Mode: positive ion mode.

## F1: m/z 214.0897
59.0488; 10000 (C3H7O+) / 70.9430; 7231 / 83.9782; 8057 / 99.9975; 9028
What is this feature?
Tentative composition C10H16NO2S+. Retention 0.3 min. Energy setting: 57.

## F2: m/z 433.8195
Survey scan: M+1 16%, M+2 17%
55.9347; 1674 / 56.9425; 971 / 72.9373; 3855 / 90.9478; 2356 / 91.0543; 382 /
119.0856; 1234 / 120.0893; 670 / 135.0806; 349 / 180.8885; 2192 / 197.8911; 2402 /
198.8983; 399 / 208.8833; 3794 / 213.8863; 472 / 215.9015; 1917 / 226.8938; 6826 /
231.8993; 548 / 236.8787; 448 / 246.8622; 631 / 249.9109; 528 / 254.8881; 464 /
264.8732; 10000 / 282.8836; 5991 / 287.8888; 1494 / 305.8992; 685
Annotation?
Reads as inorganic or metal-containing ion. Retention 1.1 min. Energy setting: 57.

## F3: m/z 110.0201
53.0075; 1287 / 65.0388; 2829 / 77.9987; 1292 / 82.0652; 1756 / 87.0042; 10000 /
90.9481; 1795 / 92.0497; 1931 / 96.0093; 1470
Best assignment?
Fragments with one fitting formula: 65.0388 C5H5+. No confident formula. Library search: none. Retention 1.2 min. Energy setting: 57.

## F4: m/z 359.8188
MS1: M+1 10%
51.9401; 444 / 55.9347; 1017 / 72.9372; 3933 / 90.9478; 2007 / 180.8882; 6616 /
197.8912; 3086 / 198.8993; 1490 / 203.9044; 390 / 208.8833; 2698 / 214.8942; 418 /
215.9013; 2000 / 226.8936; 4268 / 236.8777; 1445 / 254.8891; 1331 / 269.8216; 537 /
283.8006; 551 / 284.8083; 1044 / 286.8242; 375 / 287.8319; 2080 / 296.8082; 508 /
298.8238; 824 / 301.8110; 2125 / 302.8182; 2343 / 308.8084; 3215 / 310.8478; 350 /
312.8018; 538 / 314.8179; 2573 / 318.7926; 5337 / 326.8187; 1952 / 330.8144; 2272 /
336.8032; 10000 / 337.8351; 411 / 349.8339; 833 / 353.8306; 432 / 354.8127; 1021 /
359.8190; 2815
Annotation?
Reads as inorganic or metal-containing ion. Retention 1.2 min. Energy setting: 57.

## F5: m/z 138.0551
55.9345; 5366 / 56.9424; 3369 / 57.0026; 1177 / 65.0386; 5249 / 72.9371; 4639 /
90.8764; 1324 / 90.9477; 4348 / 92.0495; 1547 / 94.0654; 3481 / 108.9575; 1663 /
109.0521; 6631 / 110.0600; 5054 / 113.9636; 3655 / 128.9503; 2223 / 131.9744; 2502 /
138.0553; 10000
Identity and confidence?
Composition C7H8NO2+; not identified further. The spectrum may be mixed. Retention 1.3 min. Energy setting: 57.

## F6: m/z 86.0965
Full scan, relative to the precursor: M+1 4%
53.0025; 571 / 56.0497; 588 (C3H6N+ loss of C2H6) / 57.0576; 1350 / 58.0655; 931 (C3H8N+ loss of C2H4) / 69.0338; 1539 /
69.0701; 3570 (C5H9+ loss of NH3) / 86.0965; 10000 (C5H12N+ precursor)
Annotation?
C5H12N+; most likely C5H11N as [M+H]+. No structure assigned. Retention 1.6 min. Energy setting: 57.
Structure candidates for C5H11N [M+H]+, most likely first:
- pentan-2-imine, CCCC(C)=N: 0.07
- Piperidine, C1CCNCC1: 0.07
- something else: 0.86

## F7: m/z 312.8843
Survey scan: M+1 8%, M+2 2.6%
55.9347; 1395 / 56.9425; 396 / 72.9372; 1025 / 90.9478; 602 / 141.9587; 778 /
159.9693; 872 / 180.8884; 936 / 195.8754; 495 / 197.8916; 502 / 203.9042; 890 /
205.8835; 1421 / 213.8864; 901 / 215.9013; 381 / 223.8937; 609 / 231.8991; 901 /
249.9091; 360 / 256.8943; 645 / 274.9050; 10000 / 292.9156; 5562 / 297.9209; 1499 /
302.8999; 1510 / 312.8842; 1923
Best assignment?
Reads as inorganic or metal-containing ion. Retention 2.3 min. Energy setting: 57.

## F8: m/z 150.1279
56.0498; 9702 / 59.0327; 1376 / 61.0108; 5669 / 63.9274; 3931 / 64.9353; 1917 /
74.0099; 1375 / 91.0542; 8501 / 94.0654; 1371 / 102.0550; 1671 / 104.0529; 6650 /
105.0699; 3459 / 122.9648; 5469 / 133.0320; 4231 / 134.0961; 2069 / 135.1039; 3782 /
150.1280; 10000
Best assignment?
Composition C10H16N+; not identified further. The spectrum may be mixed. Retention 2.7 min. Energy setting: 57.

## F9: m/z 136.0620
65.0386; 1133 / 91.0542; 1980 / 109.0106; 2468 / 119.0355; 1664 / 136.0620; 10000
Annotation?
Composition C5H6N5+; not identified further. Retention 4.4 min. Energy setting: 57.

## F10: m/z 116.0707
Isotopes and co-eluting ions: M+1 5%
70.0653; 10000 (C4H8N+ loss of CH2O2) / 72.0810; 1078 (C4H10N+ loss of CO2) / 74.0965; 674 / 116.0708; 1104 (C5H10NO2+ precursor)
Annotation?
C5H10NO2+; most likely C5H9NO2 as [M+H]+. No structure assigned. Class: Carboxylic acids and derivatives. Retention 4.7 min. Energy setting: 57.
Structure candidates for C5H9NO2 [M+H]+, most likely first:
- Proline, O=C(O)C1CCCN1: 0.32
- Allylglycine, C=CCC(N)C(=O)O: 0.04
- something else: 0.64

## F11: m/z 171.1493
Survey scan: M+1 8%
55.0545; 3130 (C4H7+) / 72.0445; 10000 (C3H6NO+ loss of C6H13N) / 83.0857; 1943 (C6H11+ loss of C3H8N2O) / 89.0710; 6133 (C3H9N2O+ loss of C6H10) / 100.0760; 1160 (C5H10NO+ loss of C4H9N) /
171.1493; 9150 (C9H19N2O+ precursor)
Which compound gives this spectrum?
Tentatively 3-Cyclohexyl-1,1-dimethylurea, CN(C)C(=O)NC1CCCCC1 (C9H18N2O, [M+H]+). Retention 5.7 min. Energy setting: 57.
Structure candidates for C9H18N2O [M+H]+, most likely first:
- 3-Cyclohexyl-1,1-dimethylurea, CN(C)C(=O)NC1CCCCC1: 0.59
- something else: 0.41

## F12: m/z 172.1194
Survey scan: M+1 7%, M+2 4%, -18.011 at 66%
70.0652; 10000 (C4H8N+) / 90.9032; 1166 / 112.0870; 3289 (C5H10N3+ loss of CH4N2O) / 126.1282; 533 / 149.9403; 895 /
172.1196; 1037 (C6H14N5O+ precursor)
Which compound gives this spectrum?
C6H14N5O+; most likely C6H13N5O as [M+H]+. No structure assigned. Retention 6.0 min. Energy setting: 57.

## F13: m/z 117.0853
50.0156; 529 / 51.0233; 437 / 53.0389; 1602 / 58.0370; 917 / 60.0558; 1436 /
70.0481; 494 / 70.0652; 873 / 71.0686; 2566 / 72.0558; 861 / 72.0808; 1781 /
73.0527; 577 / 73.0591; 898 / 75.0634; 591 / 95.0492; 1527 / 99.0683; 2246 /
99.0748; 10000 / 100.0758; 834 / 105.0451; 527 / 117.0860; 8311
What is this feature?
Composition C4H10N3O+; not identified further. What was isolated is the M+1 isotope of that ion. Retention 6.2 min. Energy setting: 57.

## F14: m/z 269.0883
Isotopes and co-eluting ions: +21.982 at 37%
54.7292; 341 / 110.0350; 594 (C4H4N3O+) / 137.0459; 10000 (C5H5N4O+) / 157.0134; 392 / 210.5116; 375
Which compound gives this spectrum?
C10H13N4O5+; most likely C10H12N4O5 as [M+H]+. No structure assigned. Retention 6.2 min. Energy setting: 57.
Structure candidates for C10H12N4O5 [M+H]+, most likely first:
- Inosine, O=c1nc[nH]c2c1ncn2C1OC(CO)C(O)C1O: 0.44
- Allopurinol riboside, OCC1OC(n2ncc3c(O)ncnc32)C(O)C1O: 0.06
- 2-(6-hydroxypurin-9-yl)oxane-3,4,5-triol, Oc1ncnc2c1ncn2C1OCC(O)C(O)C1O: 0.04
- something else: 0.46

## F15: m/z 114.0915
55.0546; 454 (C4H7+ loss of C2H5NO) / 58.0654; 484 (C3H8N+ loss of C3H4O) / 68.0496; 1360 (C4H6N+ loss of C2H6O) / 69.0700; 1128 (C5H9+ loss of CH3NO) / 70.0653; 593 (C4H8N+ loss of C2H4O) /
72.0810; 540 (C4H10N+ loss of C2H2O) / 72.9374; 402 / 77.9703; 405 / 79.0542; 1243 (C6H7+ loss of H2O + NH3) / 86.0600; 651 (C4H8NO+ loss of C2H4) /
90.9478; 741 / 96.0809; 908 (C6H10N+ loss of H2O) / 104.1166; 298 / 109.0053; 291 / 114.0915; 10000 (C6H12NO+ precursor)
What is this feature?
Tentatively Caprolactam, OC1=NCCCCC1 (C6H11NO, [M+H]+). The spectrum may be mixed. Retention 6.4 min. Energy setting: 57.
Structure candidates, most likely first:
- Caprolactam, OC1=NCCCCC1 as [M+H]+: 0.51
- Aminocaproic acid, NCCCCCC(=O)O as [M+H-H2O]+: 0.06
- something else: 0.43

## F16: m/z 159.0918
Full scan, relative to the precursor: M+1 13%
50.0154; 282 / 51.0232; 1046 (C4H3+) / 52.0265; 1080 / 53.0389; 3423 (C4H5+) / 54.0422; 3669 /
69.0701; 440 / 77.0387; 475 (C6H5+ loss of C4H6N2) / 78.0421; 1210 / 81.0335; 351 / 82.0367; 369 /
86.0964; 661 / 91.0543; 350 (C7H7+ loss of C3H4N2) / 95.0492; 3123 / 96.0525; 7021 / 103.0541; 285 /
105.0448; 1058 (C6H5N2+ loss of C4H6) / 105.0698; 388 (C8H9+ loss of C2H2N2) / 106.0482; 2512 / 114.0915; 573 / 115.0543; 3164 (C9H7+ loss of CH4N2) /
116.0498; 353 (C8H6N+ loss of C2H5N) / 117.0573; 4290 (C8H7N+•) / 118.0650; 354 (C8H8N+ loss of C2H3N) / 130.0653; 3394 (C9H8N+ loss of CH3N) / 131.1180; 407 /
132.0809; 8115 (C9H10N+ loss of HCN) / 140.0495; 281 / 142.0041; 3083 / 142.0652; 1373 (C10H8N+ loss of NH3) / 142.9961; 555 /
159.0917; 10000 (C10H11N2+ precursor)
What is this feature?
C10H11N2+; most likely C8H7N as [M+CH3CN+H]+. No structure assigned. Another ion of the same compound would help confirm this. Retention 6.8 min. Energy setting: 57.

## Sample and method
Organism listed for the study: Eggerthella lenta
Mass spectrometer: Thermo Q Exactive HF hybrid Orbitrap
Sample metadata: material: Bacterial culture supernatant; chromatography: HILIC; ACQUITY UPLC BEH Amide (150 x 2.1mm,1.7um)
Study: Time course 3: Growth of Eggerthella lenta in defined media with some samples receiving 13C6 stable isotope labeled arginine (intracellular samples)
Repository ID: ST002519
